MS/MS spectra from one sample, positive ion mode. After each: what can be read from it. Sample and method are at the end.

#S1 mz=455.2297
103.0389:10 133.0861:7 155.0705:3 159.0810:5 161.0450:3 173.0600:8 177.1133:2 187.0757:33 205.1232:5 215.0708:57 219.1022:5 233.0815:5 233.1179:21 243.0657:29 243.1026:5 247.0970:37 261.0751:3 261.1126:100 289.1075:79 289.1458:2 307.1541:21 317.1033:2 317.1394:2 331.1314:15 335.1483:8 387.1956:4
Candidate ion formulas, none certain: C24H31N4O5+ (95% of fragment height). The first would be C24H30N4O5 as [M+H]+. If C24H31N4O5+: fragments: 307.1541 C17H23O5+, 289.1075 C16H17O5+, 261.1126 C15H17O4+, 247.0970 C14H15O4+, 243.1026 C15H15O3+, 243.0657 C14H11O4+, 233.1179 C14H17O3+, 233.0815 C13H13O4+, 219.1022 C13H15O3+, 215.0708 C13H11O3+, 205.1232 C13H17O2+, 187.0757 C12H11O2+, 173.0600 C11H9O2+, 159.0810 C11H11O+, 103.0389 C4H7O3+. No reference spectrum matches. It comes off at 280 s.

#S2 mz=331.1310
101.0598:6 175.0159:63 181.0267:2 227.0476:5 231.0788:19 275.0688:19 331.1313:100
Tentative composition C15H24O6P+. It comes off at 276 s.
Ranked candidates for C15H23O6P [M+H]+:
- CCCCOP(=O)(OCC1(CO)COC1)Oc1ccccc1 (in silico) 0.15
- not listed 0.85
Assigned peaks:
- 101.0598 C5H9O2+
- 175.0159 C6H8O4P+
- 227.0476 C10H12O4P+
- 231.0788 C10H16O4P+
- 275.0688 C11H16O6P+
- 331.1313 precursor

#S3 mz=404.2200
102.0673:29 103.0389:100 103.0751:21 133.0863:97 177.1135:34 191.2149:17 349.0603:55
Tentative composition C22H26N7O+. This scan alone may not settle the call. Some main peaks are unassigned, so the spectrum may be mixed. It comes off at 275 s.

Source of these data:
Instrument: LTQ Velos ETD
Study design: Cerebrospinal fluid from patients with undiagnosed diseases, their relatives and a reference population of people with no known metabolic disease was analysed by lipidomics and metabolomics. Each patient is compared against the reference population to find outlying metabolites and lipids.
Method: LC-MS/MS lipidomics, positive mode
Run type: pooled QC
Study: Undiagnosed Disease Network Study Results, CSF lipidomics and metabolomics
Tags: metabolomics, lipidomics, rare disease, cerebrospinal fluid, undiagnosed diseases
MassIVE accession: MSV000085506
